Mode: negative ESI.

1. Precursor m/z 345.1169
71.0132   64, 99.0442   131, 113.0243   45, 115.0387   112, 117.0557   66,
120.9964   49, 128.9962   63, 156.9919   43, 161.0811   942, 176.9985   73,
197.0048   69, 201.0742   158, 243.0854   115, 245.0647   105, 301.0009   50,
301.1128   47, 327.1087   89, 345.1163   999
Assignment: No annotation. The spectrum may be mixed. Eluted at 327 s. Energy setting: 40.

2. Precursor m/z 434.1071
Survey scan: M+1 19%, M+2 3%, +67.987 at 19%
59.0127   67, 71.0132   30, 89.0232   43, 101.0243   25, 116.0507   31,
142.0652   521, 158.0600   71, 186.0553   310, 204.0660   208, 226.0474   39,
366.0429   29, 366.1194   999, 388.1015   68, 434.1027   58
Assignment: Ion formula C18H21NNaO10-; adduct and structure open. Another ion of the same compound would help confirm this. Eluted at 328 s. Energy setting: 40.
Annotated peaks: m/z 434.1027 precursor; m/z 204.0660 C11H10NO3-; m/z 186.0553 C11H8NO2-; m/z 158.0600 C10H8NO-; m/z 142.0652 C10H8N-; m/z 89.0232 C3H5O3-; m/z 59.0127 C2H3O2-

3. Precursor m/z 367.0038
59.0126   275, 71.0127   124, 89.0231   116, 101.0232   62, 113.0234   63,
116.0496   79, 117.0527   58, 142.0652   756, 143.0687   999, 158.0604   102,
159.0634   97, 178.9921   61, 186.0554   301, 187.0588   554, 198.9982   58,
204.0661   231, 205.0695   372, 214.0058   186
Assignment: Formula candidates: C9H13N4O6P2S- (97% of fragment height). The spectrum may be mixed. Eluted at 327 s. Energy setting: 40.

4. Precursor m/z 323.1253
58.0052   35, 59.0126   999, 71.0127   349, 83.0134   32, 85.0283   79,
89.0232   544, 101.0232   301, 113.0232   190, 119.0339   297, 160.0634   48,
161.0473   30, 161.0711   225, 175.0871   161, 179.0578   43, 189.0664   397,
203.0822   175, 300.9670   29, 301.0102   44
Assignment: Unknown. The spectrum may be mixed. Eluted at 328 s. Energy setting: 40.

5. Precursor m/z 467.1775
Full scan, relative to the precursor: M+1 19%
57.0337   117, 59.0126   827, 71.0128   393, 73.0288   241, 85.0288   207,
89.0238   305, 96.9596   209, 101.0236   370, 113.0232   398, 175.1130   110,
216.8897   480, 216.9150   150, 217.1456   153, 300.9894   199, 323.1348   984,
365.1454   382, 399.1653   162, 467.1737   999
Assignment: Not annotated. Eluted at 327 s. Energy setting: 40.

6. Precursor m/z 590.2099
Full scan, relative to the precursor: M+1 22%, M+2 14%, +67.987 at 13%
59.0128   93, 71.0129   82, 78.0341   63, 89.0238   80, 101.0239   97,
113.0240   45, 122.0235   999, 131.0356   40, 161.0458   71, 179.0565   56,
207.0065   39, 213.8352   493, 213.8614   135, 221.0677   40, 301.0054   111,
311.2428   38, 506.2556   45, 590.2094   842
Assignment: Unassigned. Eluted at 328 s. Energy setting: 40.

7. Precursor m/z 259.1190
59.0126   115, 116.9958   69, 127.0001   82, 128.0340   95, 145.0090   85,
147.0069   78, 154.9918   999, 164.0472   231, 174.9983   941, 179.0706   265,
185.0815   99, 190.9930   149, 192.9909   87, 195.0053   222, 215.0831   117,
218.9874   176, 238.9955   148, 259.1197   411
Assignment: Ion formula probably C12H19O6-. A better scan would help confirm this. Some main peaks are unassigned, so the spectrum may be mixed. The spectrum may be mixed. Eluted at 327 s. Energy setting: 40.

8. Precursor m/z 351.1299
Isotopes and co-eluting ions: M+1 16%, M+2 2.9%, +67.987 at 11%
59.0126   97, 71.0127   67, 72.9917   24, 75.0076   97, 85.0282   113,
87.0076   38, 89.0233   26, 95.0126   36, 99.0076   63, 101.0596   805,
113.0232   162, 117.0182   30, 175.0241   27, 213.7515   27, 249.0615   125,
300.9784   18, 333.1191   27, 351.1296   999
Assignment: Formula candidates: C15H19N4O6- (91% of fragment height). Eluted at 328 s. Energy setting: 40.

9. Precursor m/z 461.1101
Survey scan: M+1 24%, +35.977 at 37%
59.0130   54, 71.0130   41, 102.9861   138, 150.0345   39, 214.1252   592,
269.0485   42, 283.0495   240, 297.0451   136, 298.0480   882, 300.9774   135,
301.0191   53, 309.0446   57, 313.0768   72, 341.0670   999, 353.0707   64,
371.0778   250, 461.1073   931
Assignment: Ion formula probably C22H21O11-. A better scan would help confirm this. Eluted at 327 s. Energy setting: 40.

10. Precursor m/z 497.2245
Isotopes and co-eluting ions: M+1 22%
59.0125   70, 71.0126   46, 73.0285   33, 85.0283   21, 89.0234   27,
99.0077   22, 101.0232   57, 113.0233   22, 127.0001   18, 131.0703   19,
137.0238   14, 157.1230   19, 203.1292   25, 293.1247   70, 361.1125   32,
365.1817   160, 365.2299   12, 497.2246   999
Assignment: Formula candidates: C22H33N4O9- (89% of fragment height). Eluted at 328 s. Energy setting: 40.

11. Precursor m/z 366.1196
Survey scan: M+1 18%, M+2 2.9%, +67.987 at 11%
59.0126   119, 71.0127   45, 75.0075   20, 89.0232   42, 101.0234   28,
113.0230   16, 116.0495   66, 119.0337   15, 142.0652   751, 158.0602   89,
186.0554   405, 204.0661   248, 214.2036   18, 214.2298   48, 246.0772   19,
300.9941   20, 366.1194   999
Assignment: Neutral losses: C6H10O5 to 204.0661, C6H12O6 to 186.0554. Eluted at 328 s. Energy setting: 40.

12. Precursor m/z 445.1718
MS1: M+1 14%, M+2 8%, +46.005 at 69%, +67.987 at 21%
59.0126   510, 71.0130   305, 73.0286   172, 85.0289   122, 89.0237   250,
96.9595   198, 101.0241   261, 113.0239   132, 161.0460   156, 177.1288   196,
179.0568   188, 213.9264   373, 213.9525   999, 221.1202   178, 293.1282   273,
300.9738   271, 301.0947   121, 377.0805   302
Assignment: Ion formula C20H29O11-; adduct and structure open. Eluted at 327 s. Energy setting: 40.

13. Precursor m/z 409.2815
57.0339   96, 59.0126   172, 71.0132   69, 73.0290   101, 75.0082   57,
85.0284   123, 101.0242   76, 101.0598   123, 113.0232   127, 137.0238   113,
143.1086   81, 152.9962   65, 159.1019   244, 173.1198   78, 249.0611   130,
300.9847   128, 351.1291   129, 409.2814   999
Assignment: Unknown. The spectrum may be mixed. Eluted at 328 s. Energy setting: 40.

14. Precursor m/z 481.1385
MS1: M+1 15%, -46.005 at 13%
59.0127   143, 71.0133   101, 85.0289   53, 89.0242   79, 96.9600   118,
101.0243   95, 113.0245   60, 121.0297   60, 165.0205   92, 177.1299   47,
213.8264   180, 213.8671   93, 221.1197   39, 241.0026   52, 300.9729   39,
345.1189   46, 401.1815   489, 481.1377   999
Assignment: Unknown. Eluted at 328 s. Energy setting: 40.

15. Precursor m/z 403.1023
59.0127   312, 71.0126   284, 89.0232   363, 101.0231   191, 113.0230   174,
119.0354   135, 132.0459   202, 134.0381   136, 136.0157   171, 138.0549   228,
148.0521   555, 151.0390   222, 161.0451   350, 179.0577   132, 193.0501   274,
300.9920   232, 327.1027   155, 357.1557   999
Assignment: Ion formula probably C20H19O9-. Another ion of the same compound would help confirm this. The spectrum may be mixed. Eluted at 327 s. Energy setting: 40.
Annotated peaks: m/z 193.0501 C10H9O4-; m/z 161.0451 C6H9O5-; m/z 151.0390 C8H7O3-; m/z 148.0521 C9H8O2-•; m/z 136.0157 C7H4O3-•; m/z 113.0230 C5H5O3-; m/z 101.0231 C4H5O3-; m/z 89.0232 C3H5O3-; m/z 71.0126 C3H3O2-; m/z 59.0127 C2H3O2-

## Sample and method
Sample origin: Triticum aestivum
MS platform: Thermo Q Exactive HF-X Orbitrap
Study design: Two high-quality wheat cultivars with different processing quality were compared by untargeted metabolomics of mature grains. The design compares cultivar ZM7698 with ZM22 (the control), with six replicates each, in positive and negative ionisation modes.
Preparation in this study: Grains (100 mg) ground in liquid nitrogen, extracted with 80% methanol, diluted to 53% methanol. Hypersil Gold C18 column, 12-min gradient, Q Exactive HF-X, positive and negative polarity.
Method: negative polarity, C18
Material: grain
Strain: Zhengmai 7698
Extract: 80% methanol
Title: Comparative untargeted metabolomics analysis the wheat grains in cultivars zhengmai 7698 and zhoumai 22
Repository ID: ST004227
